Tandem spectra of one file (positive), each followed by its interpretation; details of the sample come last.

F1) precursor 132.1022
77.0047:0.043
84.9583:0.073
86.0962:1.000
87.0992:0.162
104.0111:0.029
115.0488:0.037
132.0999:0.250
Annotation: Tentatively Leucine, CC(C)CC(N)C(=O)O or a related isomer (C6H13NO2, [M+H]+). Eluted at 2.6 min.
Peak formulas, by exact mass: 86.0962 = C5H12N+
Chance of each structure for C6H13NO2 [M+H]+: Leucine, CC(C)CC(N)C(=O)O: 0.60; Isoleucine, CCC(C)C(N)C(=O)O: 0.07; none of these: 0.33

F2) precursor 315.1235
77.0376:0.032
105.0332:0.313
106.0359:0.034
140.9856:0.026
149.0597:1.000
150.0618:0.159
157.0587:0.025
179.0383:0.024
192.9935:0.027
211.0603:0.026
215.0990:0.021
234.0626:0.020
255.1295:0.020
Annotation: Tentatively Diethylene glycol dibenzoate, O=C(OCCOCCOC(=O)c1ccccc1)c1ccccc1 (C18H18O5, [M+H]+). This scan alone may not settle the call. Eluted at 3.0 min.
Peak formulas, by exact mass: 105.0332 = C7H5O+; 149.0597 = C9H9O2+
Chance of each structure for C18H18O5 [M+H]+: Diethylene glycol dibenzoate, O=C(OCCOCCOC(=O)c1ccccc1)c1ccccc1: 0.68; none of these: 0.32

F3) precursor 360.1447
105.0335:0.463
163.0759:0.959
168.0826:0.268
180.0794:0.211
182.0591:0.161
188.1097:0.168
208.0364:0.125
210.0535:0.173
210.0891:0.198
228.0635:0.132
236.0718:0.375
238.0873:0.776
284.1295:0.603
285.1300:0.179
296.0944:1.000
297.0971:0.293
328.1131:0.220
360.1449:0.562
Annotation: Likely formula C19H21NO6 ([M+H]+, ion C19H22NO6+). Eluted at 2.8 min.
Peak formulas, by exact mass: 105.0335 = C7H5O+; 163.0759 = C10H11O2+; 182.0591 = C12H8NO+; 208.0364 = C10H8O5+•; 210.0535 = C10H10O5+•; 210.0891 = C11H14O4+•; 228.0635 = C10H12O6+•; 238.0873 = C15H12NO2+; 284.1295 = C17H18NO3+; 360.1449 = C19H22NO6+ (precursor)
Chance of each structure for C19H21NO6 [M+H]+: COC(=O)C1=C(C)NC(C)=C(C(=O)OC)C1c1ccc(C(=O)OC)cc1: 0.32; CCOC(=O)C1=C(C)N(CCOC)C(=O)C1=Cc1ccccc1C(=O)O: 0.04; CC(COC(=O)C(N)Cc1ccc(O)c(O)c1)OC(=O)c1ccccc1: 0.04; none of these: 0.60

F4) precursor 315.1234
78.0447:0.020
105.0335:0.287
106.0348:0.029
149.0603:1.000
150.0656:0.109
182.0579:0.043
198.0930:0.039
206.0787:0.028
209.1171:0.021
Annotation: Tentatively Diethylene glycol dibenzoate, O=C(OCCOCCOC(=O)c1ccccc1)c1ccccc1 or a related isomer (C18H18O5, [M+H]+). This scan alone may not settle the call. Eluted at 2.7 min.
Peak formulas, by exact mass: 105.0335 = C7H5O+; 149.0603 = C9H9O2+
Chance of each structure for C18H18O5 [M+H]+: Diethylene glycol dibenzoate, O=C(OCCOCCOC(=O)c1ccccc1)c1ccccc1: 0.39; none of these: 0.61

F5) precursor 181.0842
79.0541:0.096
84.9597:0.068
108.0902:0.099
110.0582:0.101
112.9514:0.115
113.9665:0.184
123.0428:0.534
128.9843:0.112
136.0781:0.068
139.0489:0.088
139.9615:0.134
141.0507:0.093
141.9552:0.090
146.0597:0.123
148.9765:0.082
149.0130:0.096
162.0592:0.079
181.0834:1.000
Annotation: Ion formula probably C8H14NaO3+. This ion alone may not settle the call. Eluted at 2.6 min.

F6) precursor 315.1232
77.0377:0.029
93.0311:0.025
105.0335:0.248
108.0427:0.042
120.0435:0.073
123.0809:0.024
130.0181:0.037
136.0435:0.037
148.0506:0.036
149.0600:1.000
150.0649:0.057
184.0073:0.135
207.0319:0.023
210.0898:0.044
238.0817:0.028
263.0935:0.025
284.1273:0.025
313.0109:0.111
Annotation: Tentatively Diethylene glycol dibenzoate, O=C(OCCOCCOC(=O)c1ccccc1)c1ccccc1 (C18H18O5, [M+H]+). Eluted at 2.9 min.
Peak formulas, by exact mass: 105.0335 = C7H5O+; 149.0600 = C9H9O2+
Chance of each structure for C18H18O5 [M+H]+: Diethylene glycol dibenzoate, O=C(OCCOCCOC(=O)c1ccccc1)c1ccccc1: 0.56; none of these: 0.44

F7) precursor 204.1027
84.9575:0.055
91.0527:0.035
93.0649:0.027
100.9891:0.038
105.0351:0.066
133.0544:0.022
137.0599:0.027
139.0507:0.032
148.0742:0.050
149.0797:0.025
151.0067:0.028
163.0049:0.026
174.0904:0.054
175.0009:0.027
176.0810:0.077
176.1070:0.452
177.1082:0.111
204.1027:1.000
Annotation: Ion formula probably C12H14NO2+. Eluted at 2.6 min.
Peak formulas, by exact mass: 137.0599 = C8H9O2+; 174.0904 = C11H12NO+; 176.1070 = C11H14NO+; 204.1027 = C12H14NO2+ (precursor)

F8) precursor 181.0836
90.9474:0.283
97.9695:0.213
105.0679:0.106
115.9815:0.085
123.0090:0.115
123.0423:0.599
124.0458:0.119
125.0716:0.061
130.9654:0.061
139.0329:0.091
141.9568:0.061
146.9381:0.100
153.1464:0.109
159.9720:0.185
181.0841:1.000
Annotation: Ion formula probably C8H14NaO3+. This ion alone may not settle the call. Eluted at 2.6 min.

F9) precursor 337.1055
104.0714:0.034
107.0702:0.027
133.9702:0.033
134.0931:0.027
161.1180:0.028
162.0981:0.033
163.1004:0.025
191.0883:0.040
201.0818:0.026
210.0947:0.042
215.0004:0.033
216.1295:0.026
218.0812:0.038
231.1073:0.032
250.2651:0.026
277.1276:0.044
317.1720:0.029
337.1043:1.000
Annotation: Ion formula probably C18H18NaO5+. This ion alone may not settle the call. Eluted at 2.7 min.

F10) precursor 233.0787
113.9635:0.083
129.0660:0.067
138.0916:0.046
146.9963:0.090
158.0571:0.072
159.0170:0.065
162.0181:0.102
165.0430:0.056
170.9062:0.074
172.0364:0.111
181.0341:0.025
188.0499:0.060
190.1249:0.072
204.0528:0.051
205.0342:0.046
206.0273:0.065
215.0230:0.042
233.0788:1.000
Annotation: Ion formula C11H14NaO4+; adduct and structure open. This ion alone may not settle the call. Eluted at 2.9 min.

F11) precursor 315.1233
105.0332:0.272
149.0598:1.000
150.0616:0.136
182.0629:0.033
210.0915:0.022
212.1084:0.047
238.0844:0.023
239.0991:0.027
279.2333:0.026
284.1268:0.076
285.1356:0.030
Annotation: Tentatively Diethylene glycol dibenzoate, O=C(OCCOCCOC(=O)c1ccccc1)c1ccccc1 (C18H18O5, [M+H]+). This scan alone may not settle the call. Eluted at 2.9 min.
Peak formulas, by exact mass: 105.0332 = C7H5O+; 149.0598 = C9H9O2+
Chance of each structure for C18H18O5 [M+H]+: Diethylene glycol dibenzoate, O=C(OCCOCCOC(=O)c1ccccc1)c1ccccc1: 0.52; none of these: 0.48

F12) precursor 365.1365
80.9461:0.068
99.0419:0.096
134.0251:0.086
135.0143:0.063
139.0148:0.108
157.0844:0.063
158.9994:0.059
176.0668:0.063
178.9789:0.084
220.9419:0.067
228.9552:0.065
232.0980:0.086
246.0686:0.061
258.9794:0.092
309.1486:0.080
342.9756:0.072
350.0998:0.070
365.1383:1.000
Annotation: Ion formula probably C20H22NaO5+. Eluted at 3.0 min.

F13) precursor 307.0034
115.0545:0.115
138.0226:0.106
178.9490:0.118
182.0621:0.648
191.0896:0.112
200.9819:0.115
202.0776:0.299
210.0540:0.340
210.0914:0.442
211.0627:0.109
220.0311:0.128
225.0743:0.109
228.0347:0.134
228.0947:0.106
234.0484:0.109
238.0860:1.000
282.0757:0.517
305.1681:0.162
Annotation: Ion formula C10H9ClN4NaO2S+; adduct and structure open. This ion alone may not settle the call. Some main peaks are unassigned, so the spectrum may be mixed. Eluted at 3.0 min.

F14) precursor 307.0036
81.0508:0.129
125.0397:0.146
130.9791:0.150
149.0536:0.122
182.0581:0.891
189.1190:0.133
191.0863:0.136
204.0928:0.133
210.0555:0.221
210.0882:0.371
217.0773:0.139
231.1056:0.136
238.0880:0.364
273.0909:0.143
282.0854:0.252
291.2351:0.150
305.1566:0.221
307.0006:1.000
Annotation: Ion formula C10H9ClN4NaO2S+; adduct and structure open. This ion alone may not settle the call. Some main peaks are unassigned, so the spectrum may be mixed. Eluted at 3.0 min.

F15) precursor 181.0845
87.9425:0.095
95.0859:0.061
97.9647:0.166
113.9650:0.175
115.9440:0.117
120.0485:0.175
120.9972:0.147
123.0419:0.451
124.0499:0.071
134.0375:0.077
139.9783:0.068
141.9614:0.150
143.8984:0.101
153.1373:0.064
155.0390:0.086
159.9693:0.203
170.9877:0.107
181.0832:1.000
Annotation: Ion formula probably C8H14NaO3+. This ion alone may not settle the call. Eluted at 2.7 min.

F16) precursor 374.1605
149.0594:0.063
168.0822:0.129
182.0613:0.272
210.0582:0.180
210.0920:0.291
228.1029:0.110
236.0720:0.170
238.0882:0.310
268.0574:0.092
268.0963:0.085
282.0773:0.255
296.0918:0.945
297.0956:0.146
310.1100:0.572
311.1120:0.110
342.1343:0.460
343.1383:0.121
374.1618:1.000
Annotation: Mass differences fit CH4O to 342.1343, C6H10O4 to 228.1029. Eluted at 2.9 min.

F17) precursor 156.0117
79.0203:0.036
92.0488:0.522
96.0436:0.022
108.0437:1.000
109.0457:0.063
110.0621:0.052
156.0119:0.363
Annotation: Likely Sulfanilic acid, Nc1ccc(S(=O)(=O)O)cc1 (C6H7NO3S, [M+H-H2O]+). Eluted at 2.8 min.
Peak formulas, by exact mass: 92.0488 = C6H6N+; 108.0437 = C6H6NO+; 156.0119 = C6H6NO2S+ (precursor)
Chance of each structure for C6H7NO3S [M+H-H2O]+: Sulfanilic acid, Nc1ccc(S(=O)(=O)O)cc1: 0.86; none of these: 0.14

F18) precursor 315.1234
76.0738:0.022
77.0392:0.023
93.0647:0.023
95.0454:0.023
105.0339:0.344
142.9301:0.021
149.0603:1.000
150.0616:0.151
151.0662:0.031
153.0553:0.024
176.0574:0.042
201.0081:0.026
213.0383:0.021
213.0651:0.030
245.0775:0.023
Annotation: Tentatively Diethylene glycol dibenzoate, O=C(OCCOCCOC(=O)c1ccccc1)c1ccccc1 or a related isomer (C18H18O5, [M+H]+). This scan alone may not settle the call. Eluted at 2.8 min.
Peak formulas, by exact mass: 105.0339 = C7H5O+; 149.0603 = C9H9O2+
Chance of each structure for C18H18O5 [M+H]+: Diethylene glycol dibenzoate, O=C(OCCOCCOC(=O)c1ccccc1)c1ccccc1: 0.39; none of these: 0.61

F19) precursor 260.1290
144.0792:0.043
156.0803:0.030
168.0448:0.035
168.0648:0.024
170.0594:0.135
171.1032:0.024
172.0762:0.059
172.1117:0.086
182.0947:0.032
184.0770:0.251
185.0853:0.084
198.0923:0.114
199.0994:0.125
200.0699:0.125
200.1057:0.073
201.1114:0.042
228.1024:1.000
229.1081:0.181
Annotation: Likely formula C15H17NO3 ([M+H]+, ion C15H18NO3+). Eluted at 2.8 min.
Peak formulas, by exact mass: 170.0594 = C11H8NO+; 172.0762 = C11H10NO+; 172.1117 = C12H14N+; 198.0923 = C13H12NO+; 199.0994 = C13H13NO+•; 200.0699 = C12H10NO2+; 200.1057 = C13H14NO+; 228.1024 = C14H14NO2+

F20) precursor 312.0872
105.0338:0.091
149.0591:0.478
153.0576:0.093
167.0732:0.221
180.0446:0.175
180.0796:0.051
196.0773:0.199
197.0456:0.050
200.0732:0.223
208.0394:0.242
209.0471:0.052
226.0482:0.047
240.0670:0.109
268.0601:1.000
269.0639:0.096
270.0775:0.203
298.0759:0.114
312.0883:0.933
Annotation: Ion formula probably C17H14NO5+. Eluted at 2.7 min.
Peak formulas, by exact mass: 105.0338 = C7H5O+; 149.0591 = C9H9O2+; 167.0732 = C12H9N+•; 197.0456 = C9H9O5+; 240.0670 = C14H10NO3+; 268.0601 = C15H10NO4+; 270.0775 = C15H12NO4+; 312.0883 = C17H14NO5+ (precursor)

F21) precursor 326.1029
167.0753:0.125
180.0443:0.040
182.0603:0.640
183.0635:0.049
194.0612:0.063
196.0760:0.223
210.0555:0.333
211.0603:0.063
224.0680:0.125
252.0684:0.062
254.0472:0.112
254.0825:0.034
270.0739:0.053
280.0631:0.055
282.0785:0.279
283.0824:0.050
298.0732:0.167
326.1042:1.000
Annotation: Likely formula C18H15NO5 ([M+H]+, ion C18H16NO5+). Eluted at 2.8 min.
Peak formulas, by exact mass: 182.0603 = C12H8NO+; 194.0612 = C13H8NO+; 196.0760 = C13H10NO+; 210.0555 = C13H8NO2+; 224.0680 = C11H12O5+•; 254.0825 = C15H12NO3+; 326.1042 = C18H16NO5+ (precursor)

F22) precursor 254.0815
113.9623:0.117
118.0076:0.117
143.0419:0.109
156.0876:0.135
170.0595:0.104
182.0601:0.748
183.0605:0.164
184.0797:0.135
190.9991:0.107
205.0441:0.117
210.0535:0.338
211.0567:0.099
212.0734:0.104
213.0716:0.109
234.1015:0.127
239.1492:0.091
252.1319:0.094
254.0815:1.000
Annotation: Likely formula C15H11NO3 ([M+H]+, ion C15H12NO3+). Eluted at 2.6 min.

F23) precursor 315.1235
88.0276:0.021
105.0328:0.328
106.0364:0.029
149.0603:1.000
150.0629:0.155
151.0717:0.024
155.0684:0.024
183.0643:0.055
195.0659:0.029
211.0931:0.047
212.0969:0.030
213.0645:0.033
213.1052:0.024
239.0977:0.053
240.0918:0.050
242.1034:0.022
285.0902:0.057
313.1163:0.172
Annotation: Tentatively Diethylene glycol dibenzoate, O=C(OCCOCCOC(=O)c1ccccc1)c1ccccc1 or a related isomer (C18H18O5, [M+H]+). This scan alone may not settle the call. Eluted at 2.7 min.
Peak formulas, by exact mass: 105.0328 = C7H5O+; 149.0603 = C9H9O2+; 183.0643 = C9H11O4+
Chance of each structure for C18H18O5 [M+H]+: Diethylene glycol dibenzoate, O=C(OCCOCCOC(=O)c1ccccc1)c1ccccc1: 0.39; none of these: 0.61

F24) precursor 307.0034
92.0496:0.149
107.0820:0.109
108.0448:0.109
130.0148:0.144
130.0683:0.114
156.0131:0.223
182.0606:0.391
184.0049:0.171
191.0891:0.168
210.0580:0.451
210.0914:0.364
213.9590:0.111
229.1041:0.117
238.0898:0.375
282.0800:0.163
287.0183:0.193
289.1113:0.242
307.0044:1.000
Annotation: Ion formula C10H9ClN4NaO2S+; adduct and structure open. This ion alone may not settle the call. Some main peaks are unassigned, so the spectrum may be mixed. Eluted at 2.9 min.

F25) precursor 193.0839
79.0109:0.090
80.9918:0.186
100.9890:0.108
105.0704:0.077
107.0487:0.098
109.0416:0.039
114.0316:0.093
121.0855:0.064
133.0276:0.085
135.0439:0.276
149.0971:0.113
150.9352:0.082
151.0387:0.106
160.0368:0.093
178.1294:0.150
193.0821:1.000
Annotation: Ion formula probably C9H14NaO3+. This ion alone may not settle the call. Eluted at 2.9 min.

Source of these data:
Mass spectrometer: maXis
Preparation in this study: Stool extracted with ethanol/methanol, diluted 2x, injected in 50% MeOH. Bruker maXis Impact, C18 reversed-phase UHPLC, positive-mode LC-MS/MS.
Sample: run type: pooled QC
Data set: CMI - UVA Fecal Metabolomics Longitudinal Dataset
Keywords: CMI, GNPS, Fecal, Metabolomics
